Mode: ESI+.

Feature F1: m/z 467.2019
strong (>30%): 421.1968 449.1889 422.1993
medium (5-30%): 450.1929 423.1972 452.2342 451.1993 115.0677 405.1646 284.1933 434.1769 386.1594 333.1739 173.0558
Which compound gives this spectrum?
Losses from the precursor: CH2O2 to 421.1968. Fragments with one fitting formula: 173.0558 C6H9N2O4+. Elutes at 332 s.

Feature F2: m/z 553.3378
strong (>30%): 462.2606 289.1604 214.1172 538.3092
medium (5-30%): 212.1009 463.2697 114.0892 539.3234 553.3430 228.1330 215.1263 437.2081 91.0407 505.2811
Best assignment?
No confident match or formula. Elutes at 336 s.

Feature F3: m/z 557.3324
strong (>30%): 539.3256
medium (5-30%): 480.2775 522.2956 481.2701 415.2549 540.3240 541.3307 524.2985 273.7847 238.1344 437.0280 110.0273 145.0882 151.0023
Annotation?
Losses from the precursor: H2O + NH3 to 522.2956. Ranked ion formulas (unconfirmed): C28H50N2O7P+ 0.50; C30H45N4O6+ 0.17. The first would be C28H49N2O7P as [M+H]+. Assuming C28H50N2O7P+: fragments: 539.3256 C28H48N2O6P+, 522.2956 C28H45NO6P+, 481.2701 C26H42O6P+, 415.2549 C17H40N2O7P+. Elutes at 293 s.

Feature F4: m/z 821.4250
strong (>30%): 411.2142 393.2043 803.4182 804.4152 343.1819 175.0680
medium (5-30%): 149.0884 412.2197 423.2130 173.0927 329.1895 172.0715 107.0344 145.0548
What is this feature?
Possibly a dimer of the ion at 411.2142. Losses from the precursor: H2O to 803.4182. Fragments with one fitting formula: 172.0715 C6H10N3O3+. Elutes at 430 s.

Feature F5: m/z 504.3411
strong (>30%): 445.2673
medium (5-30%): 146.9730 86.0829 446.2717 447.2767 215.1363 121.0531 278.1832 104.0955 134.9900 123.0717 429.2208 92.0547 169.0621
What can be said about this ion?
Losses from the precursor: C3H9N to 445.2673. Elutes at 394 s.

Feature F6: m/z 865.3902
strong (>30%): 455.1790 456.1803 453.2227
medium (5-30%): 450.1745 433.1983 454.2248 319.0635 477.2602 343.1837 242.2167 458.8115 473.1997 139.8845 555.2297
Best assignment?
Tentative composition C52H58NaO10+. Elutes at 434 s.
Peaks:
319.0635: C10H16NaO10+
433.1983: C25H30NaO5+
454.2248: C32H31NaO+•
555.2297: C39H32NaO2+

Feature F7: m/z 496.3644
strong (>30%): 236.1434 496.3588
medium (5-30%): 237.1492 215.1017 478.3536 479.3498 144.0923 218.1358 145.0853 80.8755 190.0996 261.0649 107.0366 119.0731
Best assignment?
No confident match or formula. Elutes at 369 s.

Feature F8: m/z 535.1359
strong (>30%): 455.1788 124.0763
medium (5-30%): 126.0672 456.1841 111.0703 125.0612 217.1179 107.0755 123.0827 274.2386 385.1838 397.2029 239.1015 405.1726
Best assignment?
Losses from the precursor: SO3 to 455.1788. Fragments with one fitting formula: 124.0763 C7H10NO+. Elutes at 437 s.

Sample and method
Study organism: Porites
Acquired on: maXis
Method: maXis QTOF
Data set: Coral Interface Metabolomics
MassIVE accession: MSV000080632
